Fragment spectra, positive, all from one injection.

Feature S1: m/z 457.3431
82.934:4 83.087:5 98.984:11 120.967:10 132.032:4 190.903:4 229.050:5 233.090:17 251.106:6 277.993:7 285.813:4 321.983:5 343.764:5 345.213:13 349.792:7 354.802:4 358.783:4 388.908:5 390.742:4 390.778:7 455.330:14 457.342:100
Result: Ion formula probably C24H51NaO4P+. A better scan would help confirm this. Eluted at 12.3 min.

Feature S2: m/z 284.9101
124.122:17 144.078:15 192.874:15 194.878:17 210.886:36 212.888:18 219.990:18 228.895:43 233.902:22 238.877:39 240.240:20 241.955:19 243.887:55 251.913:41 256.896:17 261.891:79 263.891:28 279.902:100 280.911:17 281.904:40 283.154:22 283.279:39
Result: Reads as inorganic or metal-containing ion. Confidence 0.65. Eluted at 12.3 min.

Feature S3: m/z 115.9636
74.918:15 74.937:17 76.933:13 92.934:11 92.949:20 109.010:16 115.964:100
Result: Reads as inorganic or metal-containing ion. A better scan would help confirm this. Confidence 0.72. Eluted at 12.4 min.

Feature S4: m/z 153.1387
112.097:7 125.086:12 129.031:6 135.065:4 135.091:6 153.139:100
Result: Ion formula probably C9H17N2+. Eluted at 12.4 min.

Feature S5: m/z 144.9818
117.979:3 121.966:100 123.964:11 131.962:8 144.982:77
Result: Reads as inorganic or metal-containing ion. Confidence 0.80. Eluted at 12.4 min.

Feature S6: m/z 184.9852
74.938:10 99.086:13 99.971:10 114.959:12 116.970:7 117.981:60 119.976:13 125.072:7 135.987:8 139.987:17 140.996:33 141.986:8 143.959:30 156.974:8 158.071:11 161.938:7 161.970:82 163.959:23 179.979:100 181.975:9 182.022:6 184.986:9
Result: Reads as inorganic or metal-containing ion. Confidence 0.80. Eluted at 12.5 min.

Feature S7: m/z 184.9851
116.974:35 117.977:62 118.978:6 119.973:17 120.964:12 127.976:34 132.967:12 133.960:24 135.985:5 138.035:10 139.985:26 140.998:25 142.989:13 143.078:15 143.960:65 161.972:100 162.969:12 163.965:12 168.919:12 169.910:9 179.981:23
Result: Reads as inorganic or metal-containing ion. Confidence 0.80. Eluted at 12.5 min.

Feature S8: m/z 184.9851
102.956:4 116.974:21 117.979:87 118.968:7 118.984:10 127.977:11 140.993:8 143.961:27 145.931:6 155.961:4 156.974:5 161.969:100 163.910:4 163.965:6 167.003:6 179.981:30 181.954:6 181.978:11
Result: Reads as inorganic or metal-containing ion. Confidence 0.80. Eluted at 12.5 min.

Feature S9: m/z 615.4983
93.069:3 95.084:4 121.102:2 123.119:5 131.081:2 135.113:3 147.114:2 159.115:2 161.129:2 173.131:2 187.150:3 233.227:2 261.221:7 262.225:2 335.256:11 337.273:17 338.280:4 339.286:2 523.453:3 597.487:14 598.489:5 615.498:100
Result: Composition C39H67O5+; not identified further. A better scan would help confirm this. Eluted at 12.5 min.

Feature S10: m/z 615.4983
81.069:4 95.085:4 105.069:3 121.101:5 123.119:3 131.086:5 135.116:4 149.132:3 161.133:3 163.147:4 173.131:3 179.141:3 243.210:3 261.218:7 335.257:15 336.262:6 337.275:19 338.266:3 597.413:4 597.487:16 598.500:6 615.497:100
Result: Composition C39H67O5+; not identified further. Eluted at 12.5 min.

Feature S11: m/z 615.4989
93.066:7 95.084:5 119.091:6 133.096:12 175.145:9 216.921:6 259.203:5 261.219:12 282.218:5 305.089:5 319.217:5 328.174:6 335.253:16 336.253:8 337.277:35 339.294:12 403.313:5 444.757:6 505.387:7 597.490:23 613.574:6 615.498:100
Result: Composition C39H67O5+; not identified further. Eluted at 12.6 min.

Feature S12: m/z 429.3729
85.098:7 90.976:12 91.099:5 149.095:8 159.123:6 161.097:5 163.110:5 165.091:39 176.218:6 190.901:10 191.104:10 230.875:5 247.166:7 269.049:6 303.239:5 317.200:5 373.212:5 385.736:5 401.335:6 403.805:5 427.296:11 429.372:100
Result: Ion formula probably C29H49O2+. Eluted at 12.6 min.

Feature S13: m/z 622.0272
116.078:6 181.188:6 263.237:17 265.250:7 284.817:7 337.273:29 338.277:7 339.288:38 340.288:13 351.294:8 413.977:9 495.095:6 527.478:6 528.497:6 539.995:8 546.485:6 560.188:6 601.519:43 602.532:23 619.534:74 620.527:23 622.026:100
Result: No confident match or formula. Eluted at 12.7 min.

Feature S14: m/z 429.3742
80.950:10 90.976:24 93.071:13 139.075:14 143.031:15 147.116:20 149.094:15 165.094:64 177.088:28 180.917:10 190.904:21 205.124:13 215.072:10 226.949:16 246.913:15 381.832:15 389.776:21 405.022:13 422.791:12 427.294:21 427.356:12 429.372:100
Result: Composition C29H49O2+; not identified further. A better scan would help confirm this. Some main peaks are unassigned, so the spectrum may be mixed. Eluted at 12.8 min.

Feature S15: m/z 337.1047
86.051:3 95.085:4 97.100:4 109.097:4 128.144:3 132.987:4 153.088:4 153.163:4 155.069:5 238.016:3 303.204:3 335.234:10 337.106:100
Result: Ion formula probably C18H18NaO5+. The call may need more than this one scan. Eluted at 12.8 min.

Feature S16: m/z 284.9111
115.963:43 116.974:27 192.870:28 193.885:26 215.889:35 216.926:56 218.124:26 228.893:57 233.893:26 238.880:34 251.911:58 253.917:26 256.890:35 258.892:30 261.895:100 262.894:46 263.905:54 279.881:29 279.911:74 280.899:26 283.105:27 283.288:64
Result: Reads as inorganic or metal-containing ion. Confidence 0.65. Eluted at 12.9 min.

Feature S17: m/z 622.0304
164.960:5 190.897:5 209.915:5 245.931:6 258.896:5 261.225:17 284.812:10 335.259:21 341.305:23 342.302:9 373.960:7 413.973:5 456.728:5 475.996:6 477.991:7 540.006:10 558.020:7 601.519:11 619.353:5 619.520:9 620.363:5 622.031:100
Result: Unknown. Eluted at 12.9 min.

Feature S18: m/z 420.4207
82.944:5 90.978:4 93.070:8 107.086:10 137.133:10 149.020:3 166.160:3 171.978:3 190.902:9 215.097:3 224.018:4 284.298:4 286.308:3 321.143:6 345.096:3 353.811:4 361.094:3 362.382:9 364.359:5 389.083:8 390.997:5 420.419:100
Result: By mass alone: 93.070 C7H9+. Eluted at 12.9 min.

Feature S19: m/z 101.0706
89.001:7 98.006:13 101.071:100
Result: Ion formula probably C4H9N2O+. A better scan would help confirm this. Eluted at 12.9 min.

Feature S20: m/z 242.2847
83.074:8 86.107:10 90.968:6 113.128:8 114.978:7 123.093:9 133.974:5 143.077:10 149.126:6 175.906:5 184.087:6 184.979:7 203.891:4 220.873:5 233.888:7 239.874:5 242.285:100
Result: Ion formula probably C16H36N+. A better scan would help confirm this. Eluted at 12.9 min.

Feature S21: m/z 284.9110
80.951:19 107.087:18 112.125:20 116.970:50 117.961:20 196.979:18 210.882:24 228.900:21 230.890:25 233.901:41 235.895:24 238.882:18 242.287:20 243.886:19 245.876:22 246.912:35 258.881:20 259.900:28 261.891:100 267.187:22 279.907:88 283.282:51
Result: Reads as inorganic or metal-containing ion. Confidence 0.65. Eluted at 12.9 min.

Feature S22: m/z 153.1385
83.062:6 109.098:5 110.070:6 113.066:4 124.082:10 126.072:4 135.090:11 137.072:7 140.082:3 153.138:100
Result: Composition C9H17N2+; not identified further. A better scan would help confirm this. Eluted at 12.9 min.

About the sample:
Source: Citrus sinensis
MS platform: maXis 4G
Preparation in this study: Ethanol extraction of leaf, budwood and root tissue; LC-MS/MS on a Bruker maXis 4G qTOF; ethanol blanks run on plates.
Material: Budwood
Setting: orchard grove
Health: Non-Survivor
Disease rating: 1
Extract: ethanol
Genotype: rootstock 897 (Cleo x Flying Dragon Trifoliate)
Strain: Ruby Red scion
Title: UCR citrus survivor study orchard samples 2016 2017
Tags: citrus, HLB, greening, leaf, orange, orchard
